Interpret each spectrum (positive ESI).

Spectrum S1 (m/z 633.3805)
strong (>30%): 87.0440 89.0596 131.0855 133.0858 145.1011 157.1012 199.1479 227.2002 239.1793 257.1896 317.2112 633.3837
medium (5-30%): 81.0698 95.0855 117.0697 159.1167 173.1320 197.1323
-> C30H58NaO12+; most likely C30H58O12 as [M+Na]+. No structure assigned. Another ion of the same compound would help confirm this. tR 336 s.

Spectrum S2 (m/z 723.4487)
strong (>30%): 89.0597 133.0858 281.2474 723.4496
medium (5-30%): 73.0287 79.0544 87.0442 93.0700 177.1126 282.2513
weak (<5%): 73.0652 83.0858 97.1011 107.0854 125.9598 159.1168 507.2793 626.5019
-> Fragments with one fitting formula: 89.0597 C4H9O2+, 87.0442 C4H7O2+, 73.0287 C3H5O2+. Commonly read as 89.0597 (polyethylene glycol unit), though other structures fit. tR 297 s.

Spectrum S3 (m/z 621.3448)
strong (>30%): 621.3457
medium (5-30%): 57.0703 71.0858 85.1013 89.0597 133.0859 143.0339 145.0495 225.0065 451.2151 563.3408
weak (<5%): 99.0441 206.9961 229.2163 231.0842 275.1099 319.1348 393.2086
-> Main product ions: 145.0495 C6H9O4+, 143.0339 C6H7O4+, 89.0597 C4H9O2+, 85.1013 C6H13+, 71.0858 C5H11+, 57.0703 C4H9+. Ion formula probably C28H54NaO13+. tR 315 s.
Possible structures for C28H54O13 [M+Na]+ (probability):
  38% CCCCCCCC(=O)OCCOCCOCCOCCOCCOCCOCCOCCOCCOCC(=O)O
  9% CCCCC(CC)C(=O)OCCOCCOCCOCCOCCOCCOCCOCCOCCOCC(=O)O
  53% not listed

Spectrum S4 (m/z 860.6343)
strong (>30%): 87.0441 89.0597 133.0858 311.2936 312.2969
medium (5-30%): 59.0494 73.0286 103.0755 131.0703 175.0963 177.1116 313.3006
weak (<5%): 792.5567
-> Ion formula probably C43H90NO15+. The call may need more than this one scan. tR 505 s.

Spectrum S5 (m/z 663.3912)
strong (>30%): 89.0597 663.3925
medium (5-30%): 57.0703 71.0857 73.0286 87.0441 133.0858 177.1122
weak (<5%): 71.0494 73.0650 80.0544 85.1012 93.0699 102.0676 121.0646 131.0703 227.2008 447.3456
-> Fragments with one fitting formula: 89.0597 C4H9O2+, 87.0441 C4H7O2+, 73.0286 C3H5O2+. Commonly read as 89.0597 (polyethylene glycol unit), though other structures fit. Candidate ion formulas, none certain: C40H55O8+ (97% of fragment height). tR 378 s.

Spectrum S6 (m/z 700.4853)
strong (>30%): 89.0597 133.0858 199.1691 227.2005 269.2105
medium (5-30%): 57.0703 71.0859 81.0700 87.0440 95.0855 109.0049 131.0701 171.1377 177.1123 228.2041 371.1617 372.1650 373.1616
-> Fragments with one fitting formula: 89.0597 C4H9O2+, 87.0440 C4H7O2+, 57.0703 C4H9+. Commonly read as 89.0597 (polyethylene glycol unit), though other structures fit. tR 350 s.

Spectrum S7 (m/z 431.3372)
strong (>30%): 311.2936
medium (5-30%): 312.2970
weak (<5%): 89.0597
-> C24H47O6+; most likely C24H46O6 as [M+H]+. No structure assigned. tR 510 s.
Possible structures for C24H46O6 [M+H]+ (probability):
  9% Sorbitan stearate, CCCCCCCCCCCCCCCCCC(=O)OCC(O)C1OCC(O)C1O
  9% 2-[2-(2-octadecanoyloxyethoxy)ethoxy]acetic acid, CCCCCCCCCCCCCCCCCC(=O)OCCOCCOCC(=O)O
  82% not listed

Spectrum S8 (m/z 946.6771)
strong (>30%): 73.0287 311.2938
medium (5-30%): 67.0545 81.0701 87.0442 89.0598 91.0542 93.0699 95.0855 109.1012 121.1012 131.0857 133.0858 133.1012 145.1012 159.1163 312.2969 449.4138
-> Ion formula probably C48H97O17+. The selected precursor is its M+1 isotope peak. tR 518 s.

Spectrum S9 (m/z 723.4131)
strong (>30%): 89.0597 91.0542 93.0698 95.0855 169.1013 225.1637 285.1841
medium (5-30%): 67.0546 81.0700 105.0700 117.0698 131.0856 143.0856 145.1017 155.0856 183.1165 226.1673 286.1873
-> C33H64NaO15+; most likely C33H64O15 as [M+Na]+. No structure assigned. Another ion of the same compound would help confirm this. tR 339 s.

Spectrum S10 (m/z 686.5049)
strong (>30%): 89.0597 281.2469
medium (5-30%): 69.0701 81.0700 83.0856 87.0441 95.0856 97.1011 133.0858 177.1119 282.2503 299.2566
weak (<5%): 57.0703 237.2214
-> Ion formula probably C34H72NO12+. A better scan would help confirm this. tR 365 s.
Possible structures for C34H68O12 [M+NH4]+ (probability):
  16% CCCCCCCCCC(=O)OCCOCCOCCOCCOCCOCCOCCOCCOCCOCCOCCCC
  3% CCCCCCCCCCCCCC(=O)OCCOCCOCCOCCOCCOCCOCCOCCOCCOCCO
  81% not listed

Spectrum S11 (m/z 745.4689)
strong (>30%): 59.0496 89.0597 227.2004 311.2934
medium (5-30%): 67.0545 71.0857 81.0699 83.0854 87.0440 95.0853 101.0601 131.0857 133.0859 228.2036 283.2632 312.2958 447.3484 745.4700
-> Fragments with one fitting formula: 89.0597 C4H9O2+, 87.0440 C4H7O2+, 59.0496 C3H7O+. Commonly read as 89.0597 (polyethylene glycol unit), though other structures fit. tR 523 s.

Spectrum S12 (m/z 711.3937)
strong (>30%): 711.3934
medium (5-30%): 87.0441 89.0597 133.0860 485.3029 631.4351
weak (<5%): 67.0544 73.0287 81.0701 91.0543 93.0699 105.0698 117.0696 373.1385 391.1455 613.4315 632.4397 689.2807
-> Losses from the precursor: SO3 to 631.4351. Fragments with one fitting formula: 93.0699 C7H9+, 89.0597 C4H9O2+, 87.0441 C4H7O2+. Commonly read as 89.0597 (polyethylene glycol unit), though other structures fit. tR 315 s.

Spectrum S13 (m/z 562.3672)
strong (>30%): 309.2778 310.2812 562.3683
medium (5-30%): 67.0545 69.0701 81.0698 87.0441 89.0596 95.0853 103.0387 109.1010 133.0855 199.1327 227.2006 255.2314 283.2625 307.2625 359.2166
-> Fragments with one fitting formula: 89.0596 C4H9O2+, 87.0441 C4H7O2+, 81.0698 C6H9+. Commonly read as 89.0596 (polyethylene glycol unit), though other structures fit. tR 480 s.

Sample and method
Source: Homo sapiens
Acquired on: Q Exactive
Study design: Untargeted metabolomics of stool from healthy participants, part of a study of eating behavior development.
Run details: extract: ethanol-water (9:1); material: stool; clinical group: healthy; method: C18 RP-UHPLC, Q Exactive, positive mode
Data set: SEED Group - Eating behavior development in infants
